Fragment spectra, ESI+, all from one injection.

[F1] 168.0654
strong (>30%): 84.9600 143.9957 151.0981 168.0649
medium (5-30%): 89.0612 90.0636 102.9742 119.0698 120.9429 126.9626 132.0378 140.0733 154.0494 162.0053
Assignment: Best ion formula, uncertain: C8H10NO3+. Much of the strong signal is not assigned to this ion. RT 45 s.

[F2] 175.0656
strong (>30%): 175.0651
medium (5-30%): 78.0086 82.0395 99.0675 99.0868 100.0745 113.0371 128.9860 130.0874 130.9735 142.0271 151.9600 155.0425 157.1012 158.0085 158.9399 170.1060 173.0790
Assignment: The ion is C5H11N4OS+. Possibly formed in the source. RT 47 s.

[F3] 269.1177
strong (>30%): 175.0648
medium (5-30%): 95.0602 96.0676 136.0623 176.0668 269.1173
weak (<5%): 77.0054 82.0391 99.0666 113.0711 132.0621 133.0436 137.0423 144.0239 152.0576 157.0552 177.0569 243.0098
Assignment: [M+H]+ of C10H16N6OS, probably CN=C(NC#N)NCCS(=O)Cc1nc[nH]c1C. Confidence 0.70. RT 48 s.
Annotated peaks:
  95.0602 = C5H7N2+ (piece *Cc1nc[nH]c1C)
  136.0623 = C5H6N5+
  175.0648 = C5H11N4OS+ (piece *S(=O)CCNC(=NC)NC#N)
  269.1173 = C10H17N6OS+ (precursor)
Structure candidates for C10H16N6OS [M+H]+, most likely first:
  CN=C(NC#N)NCCS(=O)Cc1nc[nH]c1C: 0.70
  not listed: 0.30

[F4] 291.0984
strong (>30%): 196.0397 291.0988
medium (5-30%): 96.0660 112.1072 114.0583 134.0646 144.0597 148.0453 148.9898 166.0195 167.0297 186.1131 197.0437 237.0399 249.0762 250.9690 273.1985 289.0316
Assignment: Tentatively CN=C(NC#N)NCCS(=O)Cc1nc[nH]c1C (C10H16N6OS, [M+Na]+). Likely class: Azoles. This ion alone may not settle the call. Confidence 0.62. RT 49 s.
Annotated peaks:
  249.0762 = C9H14N4NaOS+ (CH2N2 lost)
  291.0988 = C10H16N6NaOS+ (precursor)

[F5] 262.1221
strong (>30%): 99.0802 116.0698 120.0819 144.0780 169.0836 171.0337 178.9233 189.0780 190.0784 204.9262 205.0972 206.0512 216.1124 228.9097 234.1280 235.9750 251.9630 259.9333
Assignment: By mass alone: 116.0698 C5H10NO2+. No confident formula. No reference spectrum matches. RT 151 s.

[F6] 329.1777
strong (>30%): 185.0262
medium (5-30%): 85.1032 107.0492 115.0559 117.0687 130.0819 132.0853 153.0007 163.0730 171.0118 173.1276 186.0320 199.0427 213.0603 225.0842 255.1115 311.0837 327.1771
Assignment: Best ion formula, uncertain: C17H29O4S+. Confidence 0.57. RT 256 s.
Annotated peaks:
  107.0492 = C7H7O+
  117.0687 = C9H9+
  153.0007 = C7H5O2S+
  185.0262 = C8H9O3S+
  199.0427 = C9H11O3S+

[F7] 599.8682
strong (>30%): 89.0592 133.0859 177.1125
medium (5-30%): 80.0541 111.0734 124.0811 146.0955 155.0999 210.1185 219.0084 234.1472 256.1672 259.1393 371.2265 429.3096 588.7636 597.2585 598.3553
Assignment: By mass alone: 146.0955 C10H12N+, 89.0592 C4H9O2+. Possible markers: 89.0592 (polyethylene glycol unit). No confident formula. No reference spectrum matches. RT 257 s.

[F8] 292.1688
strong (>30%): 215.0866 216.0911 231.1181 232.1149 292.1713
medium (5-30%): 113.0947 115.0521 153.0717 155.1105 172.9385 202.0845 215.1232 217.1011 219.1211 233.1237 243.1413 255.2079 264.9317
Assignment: The ion is C20H22NO+. A better scan would help confirm this. Much of the strong signal is not assigned to this ion. RT 274 s.

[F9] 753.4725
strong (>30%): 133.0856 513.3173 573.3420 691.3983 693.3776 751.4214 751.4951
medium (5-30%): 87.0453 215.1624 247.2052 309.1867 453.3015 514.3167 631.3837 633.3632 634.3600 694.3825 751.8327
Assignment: No confident formula. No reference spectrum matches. RT 406 s.

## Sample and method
Sample origin: Homo sapiens
MS platform: maXis
Study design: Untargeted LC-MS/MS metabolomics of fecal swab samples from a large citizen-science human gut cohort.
Sample: material: feces; extract: 90% ethanol, resuspended in 50% methanol; clinical group: healthy
Dataset: AmericanGut3K dataset
Accession: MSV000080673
